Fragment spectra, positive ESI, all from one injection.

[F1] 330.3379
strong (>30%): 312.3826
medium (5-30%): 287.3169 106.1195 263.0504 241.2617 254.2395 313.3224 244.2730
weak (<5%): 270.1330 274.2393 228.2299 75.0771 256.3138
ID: Ion formula probably C20H44NO2+. Much of the strong signal is not assigned to this ion. RT 665 s.

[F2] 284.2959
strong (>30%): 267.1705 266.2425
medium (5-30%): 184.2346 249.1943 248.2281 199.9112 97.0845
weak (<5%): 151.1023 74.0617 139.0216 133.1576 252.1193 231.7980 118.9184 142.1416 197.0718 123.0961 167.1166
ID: Ion formula C18H38NO+; adduct and structure open. Much of the strong signal is not assigned to this ion. RT 666 s.

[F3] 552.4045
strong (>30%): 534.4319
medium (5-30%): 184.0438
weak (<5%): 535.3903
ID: Ion formula probably C28H59NO7P+. Much of the strong signal is not assigned to this ion. RT 676 s.

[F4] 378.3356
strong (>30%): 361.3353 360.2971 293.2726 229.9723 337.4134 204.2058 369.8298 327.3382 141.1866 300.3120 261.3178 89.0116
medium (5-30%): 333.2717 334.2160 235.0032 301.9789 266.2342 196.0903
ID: Ion formula probably C22H45NNaO2+. This ion alone may not settle the call. Much of the strong signal is not assigned to this ion. RT 667 s.

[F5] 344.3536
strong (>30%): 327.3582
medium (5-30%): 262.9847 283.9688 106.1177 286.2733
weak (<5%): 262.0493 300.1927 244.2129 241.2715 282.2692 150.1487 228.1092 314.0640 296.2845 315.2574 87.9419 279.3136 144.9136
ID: Ion formula probably C21H46NO2+. Much of the strong signal is not assigned to this ion. RT 666 s.

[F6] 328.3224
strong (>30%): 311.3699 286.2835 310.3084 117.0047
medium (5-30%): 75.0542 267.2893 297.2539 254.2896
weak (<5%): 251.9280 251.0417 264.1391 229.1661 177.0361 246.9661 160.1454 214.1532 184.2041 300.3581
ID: Ion formula probably C20H42NO2+. Much of the strong signal is not assigned to this ion. RT 660 s.

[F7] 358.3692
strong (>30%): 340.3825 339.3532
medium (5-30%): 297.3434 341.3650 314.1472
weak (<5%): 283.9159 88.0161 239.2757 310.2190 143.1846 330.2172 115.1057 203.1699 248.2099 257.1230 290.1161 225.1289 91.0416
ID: Ion formula C22H48NO2+; adduct and structure open. RT 673 s.

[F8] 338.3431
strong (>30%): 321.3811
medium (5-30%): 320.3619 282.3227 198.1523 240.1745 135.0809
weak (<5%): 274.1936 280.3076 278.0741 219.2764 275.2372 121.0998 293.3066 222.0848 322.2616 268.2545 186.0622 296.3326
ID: Ion formula probably C22H44NO+. This ion alone may not settle the call. Much of the strong signal is not assigned to this ion. RT 664 s.

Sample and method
Species: Homo sapiens
Acquired on: LTQ Orbitrap Velos
Run details: strain: HEK293T; time: 48 h; material: cells; treatment: viral protein orf7a plasmid
Title: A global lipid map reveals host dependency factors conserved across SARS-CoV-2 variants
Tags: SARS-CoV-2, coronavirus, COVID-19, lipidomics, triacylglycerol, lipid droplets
